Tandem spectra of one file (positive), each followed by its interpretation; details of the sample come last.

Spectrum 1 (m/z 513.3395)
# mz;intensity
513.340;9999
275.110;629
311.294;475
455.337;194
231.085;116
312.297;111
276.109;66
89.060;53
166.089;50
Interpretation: Tentatively CCCCCCCCCCCCCCCC(=O)OCCOCCOCCOCCOCC(=O)O or a related isomer (C26H50O8, [M+Na]+). RT = 348 s.
Fragment ions: 89.060 C4H9O2+; 231.085 C10H15O6+; 275.110 C10H20NaO7+; 311.294 C20H39O2+; 455.337 C26H47O6+ (loss of H3NaO2); 513.340 C26H50NaO8+ (precursor)

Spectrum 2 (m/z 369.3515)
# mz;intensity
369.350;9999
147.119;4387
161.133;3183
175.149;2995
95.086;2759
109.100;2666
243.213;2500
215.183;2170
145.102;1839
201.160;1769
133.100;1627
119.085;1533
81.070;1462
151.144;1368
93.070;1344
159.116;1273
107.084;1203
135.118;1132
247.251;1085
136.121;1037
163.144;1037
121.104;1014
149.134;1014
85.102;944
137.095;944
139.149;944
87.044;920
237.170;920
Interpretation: Ion formula C27H45+; adduct and structure open. RT = 317 s

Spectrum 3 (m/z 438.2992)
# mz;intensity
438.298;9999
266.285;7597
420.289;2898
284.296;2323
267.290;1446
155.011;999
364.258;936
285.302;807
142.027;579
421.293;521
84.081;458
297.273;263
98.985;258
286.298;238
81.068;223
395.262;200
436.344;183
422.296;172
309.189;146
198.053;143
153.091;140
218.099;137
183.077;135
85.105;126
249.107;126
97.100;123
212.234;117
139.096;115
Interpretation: Likely the lipid LPE O-16:1 (C21H44NO6P, [M+H]+). RT = 261 s.
Fragment ions: 84.081 C5H10N+; 155.011 C3H8O5P+; 266.285 C18H36N+; 438.298 C21H45NO6P+ (precursor)

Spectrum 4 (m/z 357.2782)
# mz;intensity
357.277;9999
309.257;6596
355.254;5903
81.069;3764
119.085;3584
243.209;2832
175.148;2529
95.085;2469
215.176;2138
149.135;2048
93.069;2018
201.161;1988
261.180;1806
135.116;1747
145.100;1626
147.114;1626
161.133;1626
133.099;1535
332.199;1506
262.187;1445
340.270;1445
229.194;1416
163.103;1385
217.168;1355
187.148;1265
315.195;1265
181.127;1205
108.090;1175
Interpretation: Ion formula C24H37O2+; adduct and structure open. RT = 210 s

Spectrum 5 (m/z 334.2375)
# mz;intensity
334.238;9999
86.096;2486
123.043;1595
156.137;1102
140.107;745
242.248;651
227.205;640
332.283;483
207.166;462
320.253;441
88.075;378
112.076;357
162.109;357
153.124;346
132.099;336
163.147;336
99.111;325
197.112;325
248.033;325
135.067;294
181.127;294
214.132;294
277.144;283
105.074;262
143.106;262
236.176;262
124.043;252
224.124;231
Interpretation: Ion formula C20H32NO3+; adduct and structure open. RT = 218 s

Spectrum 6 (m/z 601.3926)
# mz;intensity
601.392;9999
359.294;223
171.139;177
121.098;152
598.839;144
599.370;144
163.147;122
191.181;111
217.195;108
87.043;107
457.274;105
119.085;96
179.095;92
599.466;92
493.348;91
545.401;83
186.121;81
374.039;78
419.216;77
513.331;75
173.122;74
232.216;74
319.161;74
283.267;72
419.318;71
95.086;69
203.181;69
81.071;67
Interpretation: Low-mass fragments fit 163.147 C12H19+, 119.085 C9H11+, 95.086 C7H11+, 87.043 C4H7O2+. RT = 315 s

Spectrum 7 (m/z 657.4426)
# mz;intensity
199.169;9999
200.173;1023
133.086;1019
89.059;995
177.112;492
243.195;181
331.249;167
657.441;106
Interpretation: Tentatively CCCCCCCCCC(=O)OCCOCCOCCOCCOCCOCCOCCOCCOCCOCCOCCO or a related isomer (C32H64O13, [M+H]+). RT = 220 s.
Candidates for C32H64O13 [M+H]+, with the chance of each: CCCCCCCCCC(=O)OCCOCCOCCOCCOCCOCCOCCOCCOCCOCCOCCO (47%); other (53%)
Fragment ions: 89.059 C4H9O2+; 133.086 C6H13O3+; 177.112 C8H17O4+; 199.169 C12H23O2+; 657.441 C32H65O13+ (precursor)

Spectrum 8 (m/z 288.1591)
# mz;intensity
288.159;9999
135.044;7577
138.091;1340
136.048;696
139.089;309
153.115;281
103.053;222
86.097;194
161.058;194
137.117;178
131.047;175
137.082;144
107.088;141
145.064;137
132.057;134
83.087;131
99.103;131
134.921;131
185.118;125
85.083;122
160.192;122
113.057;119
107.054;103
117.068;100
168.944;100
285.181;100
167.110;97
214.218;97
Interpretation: Tentatively Piperanine, O=C(C=CCCc1ccc2c(c1)OCO2)N1CCCCC1 or a related isomer (C17H21NO3, [M+H]+). A better scan would help confirm this. RT = 206 s.
Candidates for C17H21NO3 [M+H]+, with the chance of each: Piperanine, O=C(C=CCCc1ccc2c(c1)OCO2)N1CCCCC1 (27%); other (73%)
Fragment ions: 135.044 C8H7O2+; 138.091 C8H12NO+; 288.159 C17H22NO3+ (precursor)

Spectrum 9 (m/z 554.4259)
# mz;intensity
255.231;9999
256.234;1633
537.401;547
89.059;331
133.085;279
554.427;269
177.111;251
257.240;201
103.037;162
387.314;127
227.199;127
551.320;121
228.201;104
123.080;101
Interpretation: Likely CCCCCCCCCCCCCC(=O)OCCOCCOCCOCCOCCOCCOCCO or a close isomer (C28H56O9, [M+NH4]+). Class: Fatty Acyls. RT = 302 s.
Candidates for C28H56O9 [M+NH4]+, with the chance of each: CCCCCCCCCCCCCC(=O)OCCOCCOCCOCCOCCOCCOCCO (74%); other (26%)
Fragment ions: 255.231 C16H31O2+; 537.401 C28H57O9+ (loss of NH3); 554.427 C28H60NO9+ (precursor)

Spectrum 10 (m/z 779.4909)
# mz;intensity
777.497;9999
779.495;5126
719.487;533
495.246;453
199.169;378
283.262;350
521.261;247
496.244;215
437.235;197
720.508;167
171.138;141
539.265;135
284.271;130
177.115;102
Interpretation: Tentative composition C38H76KO13+. This ion alone may not settle the call. Much of the strong signal is not assigned to this ion. RT = 325 s

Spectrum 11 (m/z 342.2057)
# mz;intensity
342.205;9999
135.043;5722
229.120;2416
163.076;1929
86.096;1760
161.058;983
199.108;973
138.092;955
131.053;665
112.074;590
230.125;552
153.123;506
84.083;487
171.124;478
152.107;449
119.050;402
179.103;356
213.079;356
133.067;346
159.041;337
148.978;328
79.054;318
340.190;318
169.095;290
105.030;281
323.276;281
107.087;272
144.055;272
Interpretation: Low-mass fragments fit 152.107 C9H14NO+, 138.092 C8H12NO+, 86.096 C5H12N+, 79.054 C6H7+. RT = 273 s

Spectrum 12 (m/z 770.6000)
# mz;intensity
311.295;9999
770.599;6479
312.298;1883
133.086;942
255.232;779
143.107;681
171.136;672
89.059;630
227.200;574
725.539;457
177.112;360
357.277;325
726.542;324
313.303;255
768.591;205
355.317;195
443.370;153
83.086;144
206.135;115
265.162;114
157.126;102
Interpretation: Tentatively CCCCCCCCCCCCCCCCCC(=O)OCCOCCOCCOCCOCCOCCOCCOCCOCCOCCOCC or a related isomer (C40H80O12, [M+NH4]+). RT = 367 s.
Candidates for C40H80O12 [M+NH4]+, with the chance of each: CCCCCCCCCCCCCCCCCC(=O)OCCOCCOCCOCCOCCOCCOCCOCCOCCOCCOCC (59%); other (41%)
Fragment ions: 89.059 C4H9O2+; 133.086 C6H13O3+; 143.107 C8H15O2+; 227.200 C14H27O2+; 255.232 C16H31O2+; 311.295 C20H39O2+; 725.539 C38H77O12+ (loss of C2H7N); 770.599 C40H84NO12+ (precursor)

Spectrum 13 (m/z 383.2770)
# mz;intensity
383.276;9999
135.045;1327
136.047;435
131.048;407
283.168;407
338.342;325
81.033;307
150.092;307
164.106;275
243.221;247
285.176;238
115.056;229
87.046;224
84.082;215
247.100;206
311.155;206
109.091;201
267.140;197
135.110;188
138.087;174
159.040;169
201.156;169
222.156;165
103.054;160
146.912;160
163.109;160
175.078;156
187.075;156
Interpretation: Low-mass fragments fit 150.092 C9H12NO+, 103.054 C8H7+. RT = 320 s

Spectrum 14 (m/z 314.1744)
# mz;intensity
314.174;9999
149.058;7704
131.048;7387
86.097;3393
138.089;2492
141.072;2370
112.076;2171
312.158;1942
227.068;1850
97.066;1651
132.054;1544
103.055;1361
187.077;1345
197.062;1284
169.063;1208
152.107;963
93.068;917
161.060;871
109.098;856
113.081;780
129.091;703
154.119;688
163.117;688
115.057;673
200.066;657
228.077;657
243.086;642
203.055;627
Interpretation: Tentative composition C19H24NO3+. RT = 236 s

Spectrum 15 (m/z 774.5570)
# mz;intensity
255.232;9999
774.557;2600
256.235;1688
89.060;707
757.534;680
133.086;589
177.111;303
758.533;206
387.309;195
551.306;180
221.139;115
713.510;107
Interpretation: Likely CCCCCCCCCCCCCC(=O)OCCOCCOCCOCCOCCOCCOCCOCCOCCOCCOCCOCCO or a close isomer (C38H76O14, [M+NH4]+). RT = 287 s.
Candidates for C38H76O14 [M+NH4]+, with the chance of each: CCCCCCCCCCCCCC(=O)OCCOCCOCCOCCOCCOCCOCCOCCOCCOCCOCCOCCO (71%); other (29%)
Fragment ions: 89.060 C4H9O2+; 133.086 C6H13O3+; 255.232 C16H31O2+; 774.557 C38H80NO14+ (precursor)

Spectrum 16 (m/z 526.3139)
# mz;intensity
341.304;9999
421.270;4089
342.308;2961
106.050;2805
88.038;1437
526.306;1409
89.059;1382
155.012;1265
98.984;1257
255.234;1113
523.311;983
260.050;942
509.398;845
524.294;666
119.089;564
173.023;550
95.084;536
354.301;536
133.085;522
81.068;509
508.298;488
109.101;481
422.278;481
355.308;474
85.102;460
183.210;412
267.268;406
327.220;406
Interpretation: Likely the lipid LPS 18:0 (C24H48NO9P, [M+H]+). RT = 277 s.
Fragment ions: 88.038 C3H6NO2+; 89.059 C4H9O2+; 98.984 H4O4P+; 106.050 C3H8NO3+; 109.101 C8H13+; 133.085 C6H13O3+; 183.210 C13H27+; 267.268 C18H35O+; 341.304 C21H41O3+; 354.301 C21H40NO3+; 421.270 C21H42O6P+

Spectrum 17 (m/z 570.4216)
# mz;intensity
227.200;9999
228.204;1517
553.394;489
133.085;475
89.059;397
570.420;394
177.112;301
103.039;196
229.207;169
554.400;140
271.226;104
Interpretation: Likely CCCCCCCCCCCC(=O)OCCOCCOCCOCCOCCOCCOCCOCCO or a close isomer (C28H56O10, [M+NH4]+). Class: Fatty Acyls. RT = 259 s.
Candidates for C28H56O10 [M+NH4]+, with the chance of each: CCCCCCCCCCCC(=O)OCCOCCOCCOCCOCCOCCOCCOCCO (76%); other (24%)
Fragment ions: 133.085 C6H13O3+; 227.200 C14H27O2+; 553.394 C28H57O10+ (loss of NH3); 570.420 C28H60NO10+ (precursor)

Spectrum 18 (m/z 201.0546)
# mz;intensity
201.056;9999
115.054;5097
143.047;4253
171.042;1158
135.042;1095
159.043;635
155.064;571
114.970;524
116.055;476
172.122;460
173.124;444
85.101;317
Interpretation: Losses from the precursor: C3H2O3 to 115.054. Low-mass fragments fit 115.054 C9H7+. RT = 216 s

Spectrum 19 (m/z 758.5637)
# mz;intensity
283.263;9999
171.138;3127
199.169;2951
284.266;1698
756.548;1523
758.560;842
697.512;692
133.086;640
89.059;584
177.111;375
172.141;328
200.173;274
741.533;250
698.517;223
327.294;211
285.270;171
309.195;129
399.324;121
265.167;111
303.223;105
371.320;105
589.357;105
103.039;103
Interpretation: Tentatively CCCCCCCCCCCCCCCC(=O)OCCOCCOCCOCCOCCOCCOCCOCCOCCOCCOCCO or a related isomer (C38H76O13, [M+NH4]+). RT = 328 s.
Candidates for C38H76O13 [M+NH4]+, with the chance of each: CCCCCCCCCCCCCCCC(=O)OCCOCCOCCOCCOCCOCCOCCOCCOCCOCCOCCO (67%); other (33%)
Fragment ions: 89.059 C4H9O2+; 133.086 C6H13O3+; 171.138 C10H19O2+; 199.169 C12H23O2+; 283.263 C18H35O2+; 758.560 C38H80NO13+ (precursor)

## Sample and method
Organism: Homo sapiens
Mass spectrometer: maXis
Method: maXis QTOF LC-MS
Project: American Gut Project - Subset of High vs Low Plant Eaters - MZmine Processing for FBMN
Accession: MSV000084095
